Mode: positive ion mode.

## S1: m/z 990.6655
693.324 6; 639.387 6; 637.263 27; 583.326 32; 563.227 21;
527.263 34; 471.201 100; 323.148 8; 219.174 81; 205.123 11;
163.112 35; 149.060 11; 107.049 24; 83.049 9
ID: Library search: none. Formula: undetermined. Small ions: 163.112 C11H15O+, 107.049 C7H7O+, 83.049 C5H7O+. RT 7.7 min.

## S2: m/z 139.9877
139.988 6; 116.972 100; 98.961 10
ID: Likely inorganic or metal-containing ion. A better scan would help confirm this. Confidence 0.78. RT 7.7 min.

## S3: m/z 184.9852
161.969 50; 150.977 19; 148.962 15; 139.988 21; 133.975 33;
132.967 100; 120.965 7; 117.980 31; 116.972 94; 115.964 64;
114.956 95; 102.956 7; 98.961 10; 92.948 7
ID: Likely inorganic or metal-containing ion. Confidence 0.80. RT 7.8 min.

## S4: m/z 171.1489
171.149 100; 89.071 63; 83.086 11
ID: Ion C9H19N2O+, likely [M+H]+ of C9H18N2O; structure open. Confidence 0.93. RT 7.8 min.
Possible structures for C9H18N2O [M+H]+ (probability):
  2-amino-N-cyclohexylpropanamide, CC(N)C(=O)NC1CCCCC1, p=0.08
  2-(methylamino)-N-(1-methylcyclopentyl)acetamide, CNCC(=O)NC1(C)CCCC1, p=0.04
  1-Cyclohexyl-3-ethylurea, CCNC(=O)NC1CCCCC1, p=0.04
  other, p=0.84
Peak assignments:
  83.086 C6H11+ (C3H8N2O lost)
  89.071 C3H9N2O+ (C6H10 lost)
  171.149 C9H19N2O+ precursor

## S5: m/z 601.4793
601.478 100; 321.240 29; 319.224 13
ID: [M+Na]+ of C36H66O5; a weak lead is CCCCOC(C=CCCCCCCCCCCC=O)OC(C=CCCCCCCCCCCC=O)OCCCC or something close to it. Confidence 0.51. RT 7.9 min.
Possible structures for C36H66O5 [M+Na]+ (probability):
  CCCCCCC(CC=CCCCCCCCC(=O)O)OC(CC=CCCCCCCCC(=O)O)CCCCCC, p=0.11
  CCCCOC(C=CCCCCCCCCCCC=O)OC(C=CCCCCCCCCCCC=O)OCCCC, p=0.06
  8-decoxy-8-(1-decoxy-8-oxooct-2-enoxy)oct-6-enal, CCCCCCCCCCOC(C=CCCCCC=O)OC(C=CCCCCC=O)OCCCCCCCCCC, p=0.05
  9-nonoxy-9-(1-nonoxy-9-oxonon-2-enoxy)non-7-enal, CCCCCCCCCOC(C=CCCCCCC=O)OC(C=CCCCCCC=O)OCCCCCCCCC, p=0.04
  11-heptoxy-11-(1-heptoxy-11-oxoundec-2-enoxy)undec-9-enal, CCCCCCCOC(C=CCCCCCCCC=O)OC(C=CCCCCCCCC=O)OCCCCCCC, p=0.03
  other, p=0.71
Peak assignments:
  319.224 C18H32NaO3+
  321.240 C18H34NaO3+
  601.478 C36H66NaO5+ precursor

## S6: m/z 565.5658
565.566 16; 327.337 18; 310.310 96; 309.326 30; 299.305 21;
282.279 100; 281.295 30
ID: Likely N-[2-(hexadecanoylamino)ethyl]octadecanamide, CCCCCCCCCCCCCCCCCC(=O)NCCNC(=O)CCCCCCCCCCCCCCC or a close isomer (C36H72N2O2, [M+H]+). Confidence 0.73. RT 8.0 min.
Possible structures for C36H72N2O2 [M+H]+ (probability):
  N-[2-(hexadecanoylamino)ethyl]octadecanamide, CCCCCCCCCCCCCCCCCC(=O)NCCNC(=O)CCCCCCCCCCCCCCC, p=0.73
  other, p=0.27
Peak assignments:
  281.295 C18H37N2+
  282.279 C18H36NO+
  299.305 C18H39N2O+
  309.326 C20H41N2+
  310.310 C20H40NO+
  327.337 C20H43N2O+
  565.566 C36H73N2O2+ precursor

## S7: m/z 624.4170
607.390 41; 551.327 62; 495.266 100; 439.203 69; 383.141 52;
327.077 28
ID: Best ion formula, uncertain: C38H59NO4P+. Confidence 0.64. RT 8.1 min.
Possible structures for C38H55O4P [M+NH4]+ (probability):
  CC(C)(C)c1ccc(OP(=O)(Oc2ccc(C(C)(C)C)cc2C(C)(C)C)Oc2ccc(C(C)(C)C)cc2C(C)(C)C)cc1 (in silico), p=0.17
  other, p=0.83
Peak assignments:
  327.077 C18H16O4P+
  383.141 C22H24O4P+
  439.203 C26H32O4P+
  495.266 C30H40O4P+
  551.327 C34H48O4P+ (C4H11N lost)
  607.390 C38H56O4P+ (NH3 lost)

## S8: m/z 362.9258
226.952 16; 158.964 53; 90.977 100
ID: Likely salt cluster ion: C5H5O10Na6+. Confidence 0.94. RT 8.4 min.

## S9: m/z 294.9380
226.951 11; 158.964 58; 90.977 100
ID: Likely inorganic or metal-containing ion. Confidence 0.80. RT 8.4 min.

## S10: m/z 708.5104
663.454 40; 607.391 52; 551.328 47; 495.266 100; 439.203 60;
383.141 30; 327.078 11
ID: Best ion formula, uncertain: C45H71ClNO3+. A better scan would help confirm this. Confidence 0.76. RT 8.6 min.
Peak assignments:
  327.078 C19H16ClO3+
  383.141 C23H24ClO3+
  439.203 C27H32ClO3+
  495.266 C31H40ClO3+
  551.328 C35H48ClO3+
  607.391 C39H56ClO3+
  663.454 C43H64ClO3+ (C2H7N lost)

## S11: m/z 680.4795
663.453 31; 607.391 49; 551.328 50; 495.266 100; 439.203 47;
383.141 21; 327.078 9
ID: Likely Tris(2,4-di-tert-butylphenyl)phosphate, CC(C)(C)c1ccc(OP(=O)(Oc2ccc(C(C)(C)C)cc2C(C)(C)C)Oc2ccc(C(C)(C)C)cc2C(C)(C)C)c(C(C)(C)C)c1 (C42H63O4P, [M+NH4]+). Confidence 0.84. RT 8.7 min.
Possible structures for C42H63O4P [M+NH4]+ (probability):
  Tris(2,4-di-tert-butylphenyl)phosphate, CC(C)(C)c1ccc(OP(=O)(Oc2ccc(C(C)(C)C)cc2C(C)(C)C)Oc2ccc(C(C)(C)C)cc2C(C)(C)C)c(C(C)(C)C)c1, p=0.84
  other, p=0.16
Peak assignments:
  327.078 C18H16O4P+
  383.141 C22H24O4P+
  439.203 C26H32O4P+
  495.266 C30H40O4P+
  551.328 C34H48O4P+
  607.391 C38H56O4P+ (C4H11N lost)
  663.453 C42H64O4P+ (NH3 lost)

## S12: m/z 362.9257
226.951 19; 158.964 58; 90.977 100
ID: Likely inorganic or metal-containing ion. Confidence 0.80. RT 8.7 min.

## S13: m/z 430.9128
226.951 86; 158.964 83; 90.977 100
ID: Likely salt cluster ion: C6H6O12Na7+. Confidence 0.84. RT 8.8 min.

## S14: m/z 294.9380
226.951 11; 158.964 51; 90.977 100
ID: Likely inorganic or metal-containing ion. Confidence 0.80. RT 8.9 min.

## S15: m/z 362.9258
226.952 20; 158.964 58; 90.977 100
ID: Likely inorganic or metal-containing ion. Confidence 0.80. RT 8.9 min.

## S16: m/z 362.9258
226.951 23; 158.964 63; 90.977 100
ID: Likely inorganic or metal-containing ion. Confidence 0.80. RT 9.0 min.

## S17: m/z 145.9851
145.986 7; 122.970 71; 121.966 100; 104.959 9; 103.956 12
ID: Likely inorganic or metal-containing ion. Confidence 0.80. RT 9.1 min.

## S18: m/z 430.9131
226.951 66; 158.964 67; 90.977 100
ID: Likely salt cluster ion: C6H6O12Na7+. Confidence 0.84. RT 9.1 min.

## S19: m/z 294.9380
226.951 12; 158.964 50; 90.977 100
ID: Likely inorganic or metal-containing ion. Confidence 0.80. RT 9.1 min.

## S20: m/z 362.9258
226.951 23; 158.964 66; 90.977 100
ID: Likely inorganic or metal-containing ion. Confidence 0.80. RT 9.1 min.

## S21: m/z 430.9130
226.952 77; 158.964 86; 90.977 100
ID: Likely salt cluster ion: C6H6O12Na7+. Confidence 0.84. RT 9.2 min.

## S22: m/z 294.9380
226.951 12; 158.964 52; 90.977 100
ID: Likely inorganic or metal-containing ion. Confidence 0.80. RT 9.2 min.

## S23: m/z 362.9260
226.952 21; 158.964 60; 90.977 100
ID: Likely inorganic or metal-containing ion. Confidence 0.80. RT 9.2 min.

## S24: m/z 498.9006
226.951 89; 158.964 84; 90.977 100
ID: Likely salt cluster ion: C7H3O10F6Na6+. Confidence 0.96. RT 9.2 min.

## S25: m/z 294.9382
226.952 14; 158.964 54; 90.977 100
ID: Likely inorganic or metal-containing ion. Confidence 0.80. RT 9.3 min.

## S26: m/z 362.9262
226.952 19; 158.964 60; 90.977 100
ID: Likely inorganic or metal-containing ion. Confidence 0.80. RT 9.3 min.

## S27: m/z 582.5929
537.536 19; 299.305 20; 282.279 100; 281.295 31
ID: [M+NH4]+ of C36H72N2O2; a weak lead is N-[2-(hexadecanoylamino)ethyl]octadecanamide, CCCCCCCCCCCCCCCCCC(=O)NCCNC(=O)CCCCCCCCCCCCCCC or something close to it. Confidence 0.65. RT 9.3 min.
Possible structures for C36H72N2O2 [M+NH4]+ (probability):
  N-[2-(hexadecanoylamino)ethyl]octadecanamide, CCCCCCCCCCCCCCCCCC(=O)NCCNC(=O)CCCCCCCCCCCCCCC, p=0.65
  other, p=0.35
Peak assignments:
  281.295 C18H37N2+
  282.279 C18H36NO+
  299.305 C18H39N2O+
  537.536 C34H69N2O2+ (C2H7N lost)

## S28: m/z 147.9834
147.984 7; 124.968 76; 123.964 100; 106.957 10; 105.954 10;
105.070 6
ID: Likely inorganic or metal-containing ion. Confidence 0.80. RT 9.3 min.

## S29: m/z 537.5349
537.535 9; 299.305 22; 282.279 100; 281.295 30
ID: Likely N-[2-(hexadecanoylamino)ethyl]hexadecanamide, CCCCCCCCCCCCCCCC(=O)NCCNC(=O)CCCCCCCCCCCCCCC or a close isomer (C34H68N2O2, [M+H]+). Confidence 0.73. RT 9.4 min.
Possible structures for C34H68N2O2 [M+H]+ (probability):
  N-[2-(hexadecanoylamino)ethyl]hexadecanamide, CCCCCCCCCCCCCCCC(=O)NCCNC(=O)CCCCCCCCCCCCCCC, p=0.73
  2-hexyl-N-[2-(2-hexyldecanoylamino)ethyl]decanamide, CCCCCCCCC(CCCCCC)C(=O)NCCNC(=O)C(CCCCCC)CCCCCCCC, p=0.04
  other, p=0.23
Peak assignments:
  281.295 C18H37N2+
  282.279 C18H36NO+
  299.305 C18H39N2O+
  537.535 C34H69N2O2+ precursor

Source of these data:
Source: Homo sapiens
MS platform: Q Exactive
Material: tooth powder
Extract: methanol-water (1:1)
Method: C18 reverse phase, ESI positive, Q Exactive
Clinical group: no disease reported
Study: phase2 1000 teeth
Keywords: Teeth, Stains
Repository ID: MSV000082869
